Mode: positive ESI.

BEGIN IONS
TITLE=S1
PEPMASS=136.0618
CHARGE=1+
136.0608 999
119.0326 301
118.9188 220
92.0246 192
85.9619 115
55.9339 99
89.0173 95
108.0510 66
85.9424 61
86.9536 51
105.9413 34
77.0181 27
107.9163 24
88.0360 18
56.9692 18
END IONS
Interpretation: Tentative composition C5H6N5+. Retention 2.1 min.

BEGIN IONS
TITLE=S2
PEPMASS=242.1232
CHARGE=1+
197.1015 999 C8H13N4O2+ (loss of CH3NO)
242.1196 288
84.9566 117
111.0907 107 C6H11N2+ (loss of C3H5N3O3)
169.1054 91
138.9076 82
207.0842 65
162.8939 56
224.1131 53 C9H14N5O2+ (loss of H2O)
112.0718 53
171.1145 52
136.0604 50 C5H6N5+ (loss of C4H10O3)
225.0922 48
224.9039 47
182.0949 46
180.0959 45
END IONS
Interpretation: Ion C9H16N5O3+, likely [M+H]+ of C9H15N5O3; structure open. A better scan would help confirm this. Estimated probability 0.82. Retention 3.0 min.
Ranked candidates for C9H15N5O3 [M+H]+: [(4-butyl-2,5-dioxoimidazolidin-4-yl)methylideneamino]urea, CCCCC1(C=NNC(N)=O)NC(=O)NC1=O (17%) | other (83%)

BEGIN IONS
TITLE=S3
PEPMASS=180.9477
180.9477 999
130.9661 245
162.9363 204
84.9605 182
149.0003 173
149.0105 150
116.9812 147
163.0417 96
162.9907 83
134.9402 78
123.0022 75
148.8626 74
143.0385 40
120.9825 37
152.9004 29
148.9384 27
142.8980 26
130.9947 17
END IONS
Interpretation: Likely inorganic or metal-containing ion. Estimated probability 0.80. Retention 4.5 min.

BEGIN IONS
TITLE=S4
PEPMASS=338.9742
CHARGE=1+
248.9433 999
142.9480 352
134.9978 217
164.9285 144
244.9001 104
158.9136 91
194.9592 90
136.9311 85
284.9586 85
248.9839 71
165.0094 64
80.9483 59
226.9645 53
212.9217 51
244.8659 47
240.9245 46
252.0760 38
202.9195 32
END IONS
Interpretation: Likely inorganic or metal-containing ion. A better scan would help confirm this. Estimated probability 0.59. Retention 2.0 min.

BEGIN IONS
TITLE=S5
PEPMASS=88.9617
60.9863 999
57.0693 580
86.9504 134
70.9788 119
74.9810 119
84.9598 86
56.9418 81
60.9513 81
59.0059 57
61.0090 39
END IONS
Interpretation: Likely inorganic or metal-containing ion. Estimated probability 0.80. Retention 3.9 min.

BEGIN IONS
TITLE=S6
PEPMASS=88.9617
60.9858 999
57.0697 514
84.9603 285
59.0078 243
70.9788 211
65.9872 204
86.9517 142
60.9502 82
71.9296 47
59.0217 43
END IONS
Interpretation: Likely inorganic or metal-containing ion. Estimated probability 0.80. Retention 5.4 min.

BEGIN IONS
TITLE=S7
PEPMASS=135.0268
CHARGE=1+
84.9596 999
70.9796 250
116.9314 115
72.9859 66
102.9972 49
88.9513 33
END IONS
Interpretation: Likely inorganic or metal-containing ion. Estimated probability 0.80. Retention 4.3 min.

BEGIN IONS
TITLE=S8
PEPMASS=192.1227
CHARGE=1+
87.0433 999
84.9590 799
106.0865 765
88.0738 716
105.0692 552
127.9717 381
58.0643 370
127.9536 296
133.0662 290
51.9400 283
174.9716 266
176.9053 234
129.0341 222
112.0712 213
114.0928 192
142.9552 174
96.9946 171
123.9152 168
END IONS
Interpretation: Tentative composition C8H18NO4+. Retention 3.6 min.

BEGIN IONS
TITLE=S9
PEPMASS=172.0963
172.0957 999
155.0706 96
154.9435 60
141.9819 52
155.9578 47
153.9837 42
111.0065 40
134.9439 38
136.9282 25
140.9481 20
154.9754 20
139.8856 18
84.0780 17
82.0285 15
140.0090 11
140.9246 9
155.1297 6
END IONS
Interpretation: Tentative composition C8H14NO3+. Retention 3.4 min.

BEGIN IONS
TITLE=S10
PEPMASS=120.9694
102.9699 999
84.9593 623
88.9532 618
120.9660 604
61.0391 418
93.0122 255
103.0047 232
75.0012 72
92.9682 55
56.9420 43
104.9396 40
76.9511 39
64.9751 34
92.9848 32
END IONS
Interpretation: Likely inorganic or metal-containing ion. Estimated probability 0.80. Retention 5.0 min.

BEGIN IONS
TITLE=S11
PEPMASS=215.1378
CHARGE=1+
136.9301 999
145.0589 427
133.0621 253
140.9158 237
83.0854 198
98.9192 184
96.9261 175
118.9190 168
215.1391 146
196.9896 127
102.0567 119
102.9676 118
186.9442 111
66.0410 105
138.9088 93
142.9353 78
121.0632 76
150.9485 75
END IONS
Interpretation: No annotation. Retention 5.4 min.

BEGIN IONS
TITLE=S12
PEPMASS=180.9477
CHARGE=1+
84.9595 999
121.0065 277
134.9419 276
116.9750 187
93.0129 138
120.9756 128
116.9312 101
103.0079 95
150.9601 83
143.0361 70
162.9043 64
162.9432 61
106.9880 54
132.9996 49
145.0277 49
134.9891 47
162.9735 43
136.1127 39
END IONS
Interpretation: Likely inorganic or metal-containing ion. Estimated probability 0.80. Retention 4.0 min.

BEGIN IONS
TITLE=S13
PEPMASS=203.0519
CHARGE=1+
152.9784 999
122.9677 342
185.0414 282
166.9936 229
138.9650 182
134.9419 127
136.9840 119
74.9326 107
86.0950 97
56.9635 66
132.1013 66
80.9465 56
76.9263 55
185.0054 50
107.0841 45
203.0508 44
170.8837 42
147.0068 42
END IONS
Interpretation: Ion C6H12NaO6+, likely [M+Na]+ of C6H12O6; structure open. Much of the strong signal is not assigned to this ion. Retention 4.5 min.

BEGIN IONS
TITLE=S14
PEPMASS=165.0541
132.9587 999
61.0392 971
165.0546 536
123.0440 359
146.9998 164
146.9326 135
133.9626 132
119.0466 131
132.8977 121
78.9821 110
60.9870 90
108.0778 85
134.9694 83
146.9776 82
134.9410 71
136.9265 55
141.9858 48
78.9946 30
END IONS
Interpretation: Composition C9H9O3+; not identified further. A better scan would help confirm this. Much of the strong signal is not assigned to this ion. Retention 2.9 min.

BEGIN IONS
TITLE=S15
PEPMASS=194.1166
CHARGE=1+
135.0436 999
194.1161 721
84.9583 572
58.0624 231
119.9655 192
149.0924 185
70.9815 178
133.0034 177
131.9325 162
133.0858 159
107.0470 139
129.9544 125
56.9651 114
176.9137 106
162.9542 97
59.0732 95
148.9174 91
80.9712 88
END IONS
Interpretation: Composition C11H16NO2+; not identified further. Much of the strong signal is not assigned to this ion. Retention 5.4 min.

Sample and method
Species: Mus musculus
Instrument: 6545 Q-TOF LC/MS
Preparation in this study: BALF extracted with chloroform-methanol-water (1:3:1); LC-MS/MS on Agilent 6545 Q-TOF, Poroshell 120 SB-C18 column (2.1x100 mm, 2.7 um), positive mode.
Run details: extract: chloroform-methanol-water (1:3:1); treatment: LPS ARDS plus IL4 engineered EVs; latitude and longitude as deposited: 40.00 N, 83.02 W; health: ARDS model; material: bronchoalveolar lavage fluid
Project: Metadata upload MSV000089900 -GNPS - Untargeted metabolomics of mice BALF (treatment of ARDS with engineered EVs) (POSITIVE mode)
